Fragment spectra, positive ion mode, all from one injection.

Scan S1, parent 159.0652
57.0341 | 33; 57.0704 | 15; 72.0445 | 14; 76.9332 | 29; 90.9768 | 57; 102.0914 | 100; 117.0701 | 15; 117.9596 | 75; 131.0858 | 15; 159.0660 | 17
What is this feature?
Best ion formula, uncertain: C7H11O4+. The call may need more than this one scan. tR 5.0 min.

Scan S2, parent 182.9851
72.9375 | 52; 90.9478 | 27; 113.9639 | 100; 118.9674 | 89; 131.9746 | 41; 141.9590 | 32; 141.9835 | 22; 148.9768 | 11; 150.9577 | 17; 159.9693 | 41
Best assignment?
Likely inorganic or metal-containing ion. Confidence 0.80. tR 5.0 min.

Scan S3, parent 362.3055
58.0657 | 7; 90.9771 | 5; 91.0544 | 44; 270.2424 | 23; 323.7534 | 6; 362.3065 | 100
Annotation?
[M]+ of C23H40NO2; probably C[N+](C)(CCCCCCCCCCCCCC(=O)O)Cc1ccccc1 or a near isomer. Likely class: Benzene and substituted derivatives. Confidence 0.77. tR 5.0 min.
Fragment ions: 362.3065 precursor; 270.2424 C16H32NO2+ (loss of C7H8); 91.0544 C7H7+; 58.0657 C3H8N+
Chance of each structure for C23H40NO2 [M]+: C[N+](C)(CCCCCCCCCCCCCC(=O)O)Cc1ccccc1: 77%; not listed: 23%

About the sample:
Source: Rattus norvegicus
Instrument: Q Exactive
Preparation in this study: Fecal extracts analysed by reversed-phase C18 LC-MS/MS on a Q Exactive in positive mode.
Sample: setting: chronic disruption of rhythms; treatment: prebiotic diet; material: feces
Title: ONR Primary - Rat - fecal
MassIVE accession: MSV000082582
